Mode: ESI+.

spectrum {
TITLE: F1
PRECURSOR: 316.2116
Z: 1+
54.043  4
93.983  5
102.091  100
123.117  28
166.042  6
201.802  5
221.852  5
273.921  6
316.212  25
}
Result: C16H30NO5+; most likely C16H29NO5 as [M+H]+. No structure assigned. This scan alone may not settle the call. RT = 125 s.
Peak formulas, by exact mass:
- 316.212: C16H30NO5+ (precursor)
- 123.117: C9H15+
- 102.091: C5H12NO+

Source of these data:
Source: Rattus norvegicus
MS platform: Q Exactive
Study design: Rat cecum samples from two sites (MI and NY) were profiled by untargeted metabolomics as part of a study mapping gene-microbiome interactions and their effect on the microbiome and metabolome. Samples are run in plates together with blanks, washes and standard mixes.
Sample metadata: method: C18 reverse phase, positive mode, Q Exactive; material: cecum; extract: 50% MeOH; setting: site MI
Study: CMI - SEED - Cecum Metabolomics
